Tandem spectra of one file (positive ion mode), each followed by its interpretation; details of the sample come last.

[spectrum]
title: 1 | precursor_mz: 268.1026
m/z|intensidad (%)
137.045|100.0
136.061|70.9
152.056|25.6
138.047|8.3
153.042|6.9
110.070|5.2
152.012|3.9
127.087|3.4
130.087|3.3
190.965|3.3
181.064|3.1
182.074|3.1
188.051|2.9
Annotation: Tentatively Adenosine, Nc1ncnc2c1ncn2C1OC(CO)C(O)C1O (C10H13N5O4, [M+H]+). Retention time: 0.4 min.
Possible structures for C10H13N5O4 [M+H]+ (probability): Adenosine, Nc1ncnc2c1ncn2C1OC(CO)C(O)C1O: 0.64; 2'-Deoxyguanosine, N=c1nc(O)c2ncn(C3CC(O)C(CO)O3)c2[nH]1: 0.03; none of these: 0.33
Assigned peaks: m/z 110.070 C5H8N3+; m/z 137.045 C5H5N4O+; m/z 152.056 C5H6N5O+

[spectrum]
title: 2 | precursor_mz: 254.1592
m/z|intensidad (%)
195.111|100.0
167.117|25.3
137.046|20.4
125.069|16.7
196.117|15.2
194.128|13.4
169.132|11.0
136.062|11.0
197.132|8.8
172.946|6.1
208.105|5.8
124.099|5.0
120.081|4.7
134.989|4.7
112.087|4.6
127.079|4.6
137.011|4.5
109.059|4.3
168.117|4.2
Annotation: Tentatively Verpacamide A, NC(N)=NCCCC1NC(=O)C2CCCN2C1=O or a related isomer (C11H19N5O2, [M+H]+). A better scan would help confirm this. Retention time: 0.5 min.
Possible structures for C11H19N5O2 [M+H]+ (probability): Verpacamide A, NC(N)=NCCCC1NC(=O)C2CCCN2C1=O: 0.57; none of these: 0.43
Assigned peaks: m/z 112.087 C5H10N3+; m/z 120.081 C8H10N+; m/z 136.062 C5H6N5+; m/z 137.046 C5H5N4O+; m/z 167.117 C9H15N2O+ loss of C2H5N3O; m/z 194.128 C10H16N3O+ loss of CH4N2O; m/z 195.111 C10H15N2O2+ loss of CH5N3

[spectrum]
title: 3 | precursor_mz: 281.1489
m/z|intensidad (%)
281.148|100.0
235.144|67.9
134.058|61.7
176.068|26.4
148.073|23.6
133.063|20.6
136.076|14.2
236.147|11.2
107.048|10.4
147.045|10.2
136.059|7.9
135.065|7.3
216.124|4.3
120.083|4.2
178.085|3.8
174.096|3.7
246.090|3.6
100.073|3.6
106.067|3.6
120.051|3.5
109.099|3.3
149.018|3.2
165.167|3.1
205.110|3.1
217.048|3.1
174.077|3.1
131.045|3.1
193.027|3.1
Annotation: Ion formula probably C14H21N2O4+. Retention time: 0.7 min.
Possible structures for C14H20N2O4 [M+H]+ (probability): CCC(C)C(N=Cc1c(CO)cnc(C)c1O)C(=O)O: 0.17; Val-Tyr, CC(C)C(N)C(=O)NC(Cc1ccc(O)cc1)C(=O)O: 0.03; none of these: 0.80
Assigned peaks: m/z 107.048 C7H7O+; m/z 131.045 C4H7N2O3+; m/z 133.063 C9H9O+; m/z 135.065 C5H11O4+; m/z 136.059 C4H10NO4+; m/z 136.076 C8H10NO+; m/z 147.045 C9H7O2+; m/z 174.077 C7H12NO4+; m/z 178.085 C10H12NO2+; m/z 216.124 C10H18NO4+ loss of C4H3N; m/z 235.144 C13H19N2O2+ loss of CH2O2; m/z 281.148 C14H21N2O4+ precursor

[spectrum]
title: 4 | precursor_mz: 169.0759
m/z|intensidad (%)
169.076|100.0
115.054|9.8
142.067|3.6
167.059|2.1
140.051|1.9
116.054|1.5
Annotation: Tentatively Norharman, c1ccc2c(c1)[nH]c1cnccc12 (C11H8N2, [M+H]+). Retention time: 2.6 min.
Possible structures for C11H8N2 [M+H]+ (probability): Norharman, c1ccc2c(c1)[nH]c1cnccc12: 0.52; 5-Carboline, c1ccc2c(c1)[nH]c1ccncc12: 0.04; none of these: 0.44
Assigned peaks: m/z 115.054 C9H7+ loss of C2H2N2; m/z 169.076 C11H9N2+ precursor

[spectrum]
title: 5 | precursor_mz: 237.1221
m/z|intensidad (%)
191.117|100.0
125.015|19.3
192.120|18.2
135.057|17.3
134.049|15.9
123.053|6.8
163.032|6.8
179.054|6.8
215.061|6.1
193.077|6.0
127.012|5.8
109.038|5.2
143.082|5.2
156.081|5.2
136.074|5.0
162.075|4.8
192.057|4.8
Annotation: C12H17N2O3+; most likely C12H16N2O3 as [M+H]+. No structure assigned. A better scan would help confirm this. Retention time: 2.8 min.
Possible structures for C12H16N2O3 [M+H]+ (probability): 4-methyl-2-(pyridine-3-carbonylamino)pentanoic acid, CC(C)CC(NC(=O)c1cccnc1)C(=O)O: 0.31; none of these: 0.69
Assigned peaks: m/z 136.074 C8H10NO+; m/z 143.082 C6H11N2O2+ loss of C6H6O; m/z 156.081 C11H10N+ loss of CH7NO3; m/z 191.117 C11H15N2O+ loss of CH2O2

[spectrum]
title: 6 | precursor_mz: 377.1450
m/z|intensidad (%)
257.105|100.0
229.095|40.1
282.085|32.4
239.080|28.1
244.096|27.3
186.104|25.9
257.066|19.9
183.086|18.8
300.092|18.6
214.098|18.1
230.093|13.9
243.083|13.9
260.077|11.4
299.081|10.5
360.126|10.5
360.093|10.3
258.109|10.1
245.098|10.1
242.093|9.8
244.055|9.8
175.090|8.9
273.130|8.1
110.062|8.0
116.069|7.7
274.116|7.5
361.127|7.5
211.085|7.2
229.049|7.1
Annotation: Tentatively Riboflavin, Cc1cc2nc3c(=O)[nH]c(=O)nc-3n(CC(O)C(O)C(O)CO)c2cc1C (C17H20N4O6, [M+H]+). A better scan would help confirm this. Retention time: 3.1 min.
Possible structures for C17H20N4O6 [M+H]+ (probability): Riboflavin, Cc1cc2nc3c(=O)[nH]c(=O)nc-3n(CC(O)C(O)C(O)CO)c2cc1C: 0.52; Cc1ccc2c(nc3c(=O)[nH]c(=O)nc-3n2CC(O)C(O)C(O)CO)c1C: 0.07; C=c1nc2c(c(=O)[nH]1)=Nc1cc(C)c(O)cc1N2CC(O)C(O)C(O)CO: 0.04; none of these: 0.37
Assigned peaks: m/z 211.085 C13H11N2O+; m/z 214.098 C12H12N3O+; m/z 229.095 C13H13N2O2+; m/z 230.093 C12H12N3O2+; m/z 239.080 C14H11N2O2+; m/z 242.093 C13H12N3O2+; m/z 244.055 C8H10N3O6+; m/z 244.096 C14H14NO3+; m/z 257.066 C12H9N4O3+

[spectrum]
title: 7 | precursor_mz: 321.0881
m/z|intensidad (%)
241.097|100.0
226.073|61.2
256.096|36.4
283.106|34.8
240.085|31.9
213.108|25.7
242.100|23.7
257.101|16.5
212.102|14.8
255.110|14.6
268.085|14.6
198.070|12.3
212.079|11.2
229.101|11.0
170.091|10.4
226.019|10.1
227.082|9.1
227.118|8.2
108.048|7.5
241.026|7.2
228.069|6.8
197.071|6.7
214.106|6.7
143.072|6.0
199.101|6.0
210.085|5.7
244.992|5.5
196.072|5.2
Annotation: Ion formula probably C15H14FN2O5+. A better scan would help confirm this. Retention time: 3.3 min.
Possible structures for C15H13FN2O5 [M+H]+ (probability): O=C(O)CNc1cc2c(cc1F)c(=O)c(C(=O)O)cn2C1CC1: 0.38; none of these: 0.62
Assigned peaks: m/z 198.070 C13H9FN+; m/z 256.096 C15H14NO3+ loss of FNO2

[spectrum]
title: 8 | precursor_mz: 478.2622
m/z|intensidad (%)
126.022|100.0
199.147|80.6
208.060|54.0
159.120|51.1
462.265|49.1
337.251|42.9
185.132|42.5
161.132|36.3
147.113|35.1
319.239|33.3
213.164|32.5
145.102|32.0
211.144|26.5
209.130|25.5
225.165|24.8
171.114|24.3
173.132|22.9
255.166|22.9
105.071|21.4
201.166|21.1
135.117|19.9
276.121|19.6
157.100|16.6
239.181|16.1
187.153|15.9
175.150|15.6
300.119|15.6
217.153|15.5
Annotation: Tentatively CC(CCC(=O)NCCS(=O)(=O)O)C1CCC2C3C(O)CC4CC(=O)CCC4(C)C3CC(O)C12C or a related isomer (C26H43NO7S, [M+H-2H2O]+). Retention time: 3.7 min.
Assigned peaks: m/z 105.071 C8H9+; m/z 126.022 C2H8NO3S+; m/z 135.117 C10H15+; m/z 145.102 C11H13+; m/z 157.100 C12H13+; m/z 159.120 C9H19S+; m/z 161.132 C12H17+; m/z 173.132 C13H17+; m/z 175.150 C10H23S+; m/z 185.132 C14H17+; m/z 199.147 C15H19+; m/z 201.166 C12H25S+; m/z 208.060 C10H10NO4+; m/z 209.130 C16H17+; m/z 213.164 C16H21+; m/z 276.121 C15H18NO4+; m/z 319.239 C24H31+; m/z 337.251 C24H33O+

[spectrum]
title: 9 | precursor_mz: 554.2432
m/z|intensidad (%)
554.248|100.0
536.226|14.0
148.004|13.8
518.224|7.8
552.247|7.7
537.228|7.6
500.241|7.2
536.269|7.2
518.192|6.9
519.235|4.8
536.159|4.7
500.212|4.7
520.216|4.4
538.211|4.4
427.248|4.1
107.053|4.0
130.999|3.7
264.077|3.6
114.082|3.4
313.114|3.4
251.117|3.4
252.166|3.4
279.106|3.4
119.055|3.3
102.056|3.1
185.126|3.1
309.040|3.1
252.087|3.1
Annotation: Precursor loses 2 H2O to 518.224, 3 H2O to 500.212. By mass alone: 102.056 C4H8NO2+. Retention time: 3.8 min.

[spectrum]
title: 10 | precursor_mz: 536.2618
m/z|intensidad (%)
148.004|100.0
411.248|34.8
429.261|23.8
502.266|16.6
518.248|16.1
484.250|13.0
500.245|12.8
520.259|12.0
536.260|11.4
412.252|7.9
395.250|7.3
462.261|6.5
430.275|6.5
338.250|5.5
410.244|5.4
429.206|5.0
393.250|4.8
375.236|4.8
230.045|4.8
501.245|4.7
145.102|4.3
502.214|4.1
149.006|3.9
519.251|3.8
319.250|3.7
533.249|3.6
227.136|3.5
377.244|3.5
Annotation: C26H43NNaO7S+; most likely C26H43NO7S as [M+Na]+. No structure assigned. Retention time: 4.1 min.
Possible structures for C26H43NO7S [M+Na]+ (probability): 7-oxo-taurodeoxycholate, CC(CCC(=O)NCCS(=O)(=O)O)C1CCC2C3C(=O)CC4CC(O)CCC4(C)C3CC(O)C12C: 0.15; none of these: 0.85
Assigned peaks: m/z 145.102 C11H13+; m/z 411.248 C24H36NaO4+; m/z 536.260 C26H43NNaO7S+ precursor

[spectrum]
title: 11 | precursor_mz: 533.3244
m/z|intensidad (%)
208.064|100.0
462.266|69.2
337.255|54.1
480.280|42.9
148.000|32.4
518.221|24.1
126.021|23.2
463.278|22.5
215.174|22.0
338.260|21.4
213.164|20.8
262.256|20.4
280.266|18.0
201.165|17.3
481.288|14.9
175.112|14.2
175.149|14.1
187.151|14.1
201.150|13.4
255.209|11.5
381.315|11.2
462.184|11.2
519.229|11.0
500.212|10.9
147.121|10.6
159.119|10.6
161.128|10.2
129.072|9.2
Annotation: C26H49N2O7S+; most likely C26H45NO7S as [M+NH4]+. No structure assigned. Retention time: 4.4 min.
Possible structures for C26H45NO7S [M+NH4]+ (probability): CC(CCC(=O)NCCS(=O)(=O)O)C1C(O)CC2C3C(O)CC4CC(O)CCC4(C)C3CCC21C: 0.26; CC(CCC(=O)NCCS(=O)(=O)O)C1CCC2C3(O)CCC4CC(O)CCC4(C)C3CC(O)C12C: 0.13; none of these: 0.61
Assigned peaks: m/z 126.021 C2H8NO3S+; m/z 129.072 C7H13S+; m/z 147.121 C8H19S+; m/z 159.119 C9H19S+; m/z 161.128 C7H17N2O2+; m/z 175.112 C12H15O+; m/z 175.149 C13H19+; m/z 187.151 C11H23S+; m/z 201.150 C11H21O3+; m/z 208.064 C7H14NO4S+; m/z 213.164 C16H21+; m/z 215.174 C11H23N2O2+; m/z 255.209 C19H27+; m/z 381.315 C24H45OS+; m/z 462.266 C26H40NO4S+ loss of H9NO3; m/z 480.280 C26H42NO5S+ loss of 2 H2O + NH3

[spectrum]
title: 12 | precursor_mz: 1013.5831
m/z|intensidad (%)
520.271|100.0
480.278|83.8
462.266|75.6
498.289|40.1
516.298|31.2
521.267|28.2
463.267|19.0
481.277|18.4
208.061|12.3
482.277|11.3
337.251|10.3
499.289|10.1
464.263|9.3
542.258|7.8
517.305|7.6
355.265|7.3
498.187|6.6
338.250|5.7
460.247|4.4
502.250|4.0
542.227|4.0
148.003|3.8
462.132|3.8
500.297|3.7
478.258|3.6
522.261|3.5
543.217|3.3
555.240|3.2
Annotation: Ion formula probably C52H89N2O13S2+. This ion alone may not settle the call. Retention time: 4.4 min.
Assigned peaks: m/z 208.061 C10H10NO4+

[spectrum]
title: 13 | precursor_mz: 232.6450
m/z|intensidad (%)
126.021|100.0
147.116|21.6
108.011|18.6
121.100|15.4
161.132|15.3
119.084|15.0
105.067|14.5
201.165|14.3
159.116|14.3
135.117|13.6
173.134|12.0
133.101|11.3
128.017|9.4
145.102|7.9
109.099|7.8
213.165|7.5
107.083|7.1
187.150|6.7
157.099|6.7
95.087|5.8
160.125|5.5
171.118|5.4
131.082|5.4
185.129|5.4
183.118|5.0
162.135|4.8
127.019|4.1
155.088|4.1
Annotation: No annotation. Retention time: 4.6 min.

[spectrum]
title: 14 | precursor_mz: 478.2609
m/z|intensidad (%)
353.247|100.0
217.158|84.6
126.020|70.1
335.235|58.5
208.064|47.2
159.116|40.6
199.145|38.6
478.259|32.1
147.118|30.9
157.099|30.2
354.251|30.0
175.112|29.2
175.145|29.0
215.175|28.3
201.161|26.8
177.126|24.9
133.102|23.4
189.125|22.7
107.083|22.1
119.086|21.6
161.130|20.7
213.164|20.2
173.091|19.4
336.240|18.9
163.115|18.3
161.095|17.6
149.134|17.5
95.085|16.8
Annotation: C26H40NO5S+; most likely C26H39NO5S as [M+H]+. No structure assigned. Retention time: 4.8 min.
Possible structures (probability): CC(CCC(=O)NCCS(=O)(=O)O)C1CCC2C3C=CC4=CC(=O)CCC4(C)C3CCC12C as [M+H]+ (in silico): 0.17; CC(CCC(=O)NCCS(=O)(=O)O)C1CCC2C3C(O)CC4=CC(=O)CCC4(C)C3CCC12C as [M+H-H2O]+: 0.06; none of these: 0.77
Assigned peaks: m/z 95.085 C7H11+; m/z 119.086 C9H11+; m/z 126.020 C2H8NO3S+; m/z 133.102 C10H13+; m/z 149.134 C11H17+; m/z 157.099 C12H13+; m/z 159.116 C12H15+; m/z 161.095 C11H13O+; m/z 163.115 C8H19OS+; m/z 175.112 C12H15O+; m/z 177.126 C12H17O+; m/z 208.064 C7H14NO4S+; m/z 213.164 C16H21+; m/z 217.158 C15H21O+; m/z 335.235 C24H31O+; m/z 353.247 C24H33O2+; m/z 478.259 C26H40NO5S+ precursor

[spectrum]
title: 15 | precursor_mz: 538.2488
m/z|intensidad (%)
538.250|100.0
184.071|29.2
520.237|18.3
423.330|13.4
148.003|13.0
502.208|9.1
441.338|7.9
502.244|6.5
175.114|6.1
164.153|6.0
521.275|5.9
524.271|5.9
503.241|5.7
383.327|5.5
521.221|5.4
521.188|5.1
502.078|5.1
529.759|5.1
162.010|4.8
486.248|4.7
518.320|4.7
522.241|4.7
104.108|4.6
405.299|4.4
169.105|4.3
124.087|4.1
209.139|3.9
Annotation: Precursor loses NH3 to 521.221, H2O to 520.237. By mass alone: 104.108 C5H14NO+. Retention time: 4.8 min.

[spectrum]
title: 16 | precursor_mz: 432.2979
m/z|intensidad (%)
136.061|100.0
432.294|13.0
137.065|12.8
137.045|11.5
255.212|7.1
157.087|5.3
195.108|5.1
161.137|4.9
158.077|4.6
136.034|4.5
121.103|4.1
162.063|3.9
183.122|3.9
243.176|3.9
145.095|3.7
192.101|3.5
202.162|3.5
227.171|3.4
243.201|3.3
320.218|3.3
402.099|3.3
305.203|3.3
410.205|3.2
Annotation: C23H38N5O3+; most likely C23H37N5O3 as [M+H]+. No structure assigned. Retention time: 5.0 min.
Possible structures for C23H37N5O3 [M+H]+ (probability): O=C(O)CCCCCCCCCCCCCCCCC(=O)Nc1ncnc2nc[nH]c12 (in silico): 0.15; none of these: 0.85
Assigned peaks: m/z 136.061 C5H6N5+; m/z 137.045 C5H5N4O+; m/z 157.087 C8H13O3+; m/z 255.212 C19H27+; m/z 432.294 C23H38N5O3+ precursor

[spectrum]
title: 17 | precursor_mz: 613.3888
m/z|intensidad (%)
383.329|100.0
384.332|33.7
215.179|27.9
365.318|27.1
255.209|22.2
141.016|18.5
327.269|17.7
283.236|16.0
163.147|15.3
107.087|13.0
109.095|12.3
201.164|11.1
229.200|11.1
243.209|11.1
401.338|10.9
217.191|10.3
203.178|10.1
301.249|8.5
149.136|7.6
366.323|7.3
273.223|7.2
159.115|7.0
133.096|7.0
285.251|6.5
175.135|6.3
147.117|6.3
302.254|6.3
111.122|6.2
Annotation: Ion formula probably C33H57O10+. Retention time: 5.0 min.
Assigned peaks: m/z 147.117 C11H15+; m/z 163.147 C12H19+; m/z 201.164 C15H21+; m/z 203.178 C15H23+; m/z 215.179 C16H23+; m/z 243.209 C18H27+; m/z 255.209 C19H27+; m/z 273.223 C19H29O+; m/z 301.249 C21H33O+; m/z 327.269 C23H35O+; m/z 383.329 C27H43O+; m/z 401.338 C27H45O2+

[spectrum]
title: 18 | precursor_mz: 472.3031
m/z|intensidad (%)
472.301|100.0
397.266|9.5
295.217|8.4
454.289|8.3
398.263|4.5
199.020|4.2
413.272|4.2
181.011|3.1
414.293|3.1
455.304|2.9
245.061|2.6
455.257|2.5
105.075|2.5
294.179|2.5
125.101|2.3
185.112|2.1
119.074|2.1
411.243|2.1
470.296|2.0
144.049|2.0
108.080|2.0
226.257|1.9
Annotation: Ion formula probably C26H43NNaO5+. Retention time: 5.1 min.

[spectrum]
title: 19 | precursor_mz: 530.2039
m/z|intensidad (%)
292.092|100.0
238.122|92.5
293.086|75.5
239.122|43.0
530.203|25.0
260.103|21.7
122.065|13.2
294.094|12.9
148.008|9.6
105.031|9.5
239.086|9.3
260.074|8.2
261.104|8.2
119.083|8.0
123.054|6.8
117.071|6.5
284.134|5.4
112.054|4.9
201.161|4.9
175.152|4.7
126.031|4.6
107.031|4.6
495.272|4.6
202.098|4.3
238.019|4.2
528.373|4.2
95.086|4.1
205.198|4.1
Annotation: Tentatively O=C(NC(COC(=O)C(Cc1ccccc1)NC(=O)c1cccnc1)Cc1ccccc1)c1ccccc1 or a related isomer (C31H29N3O4, [M+Na]+). Retention time: 5.2 min.
Possible structures for C31H29N3O4 [M+Na]+ (probability): O=C(NC(COC(=O)C(Cc1ccccc1)NC(=O)c1cccnc1)Cc1ccccc1)c1ccccc1: 0.40; O=C(NC(COC(=O)C(Cc1ccccc1)NC(=O)c1ccncc1)Cc1ccccc1)c1ccccc1: 0.25; none of these: 0.35
Assigned peaks: m/z 95.086 C7H11+; m/z 105.031 C5H6NaO+; m/z 117.071 C9H9+; m/z 123.054 C4H8N2NaO+; m/z 202.098 C11H12N3O+; m/z 238.122 C16H16NO+; m/z 239.086 C19H11+; m/z 261.104 C17H13N2O+; m/z 284.134 C14H19N3NaO2+; m/z 292.092 C16H15NNaO3+; m/z 530.203 C31H29N3NaO4+ precursor

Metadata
Source given for the study: animalia
Acquired on: maXis
Preparation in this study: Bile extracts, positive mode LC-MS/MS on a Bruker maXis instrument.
Material: bile
Method: positive mode LC-MS/MS, maXis
Study: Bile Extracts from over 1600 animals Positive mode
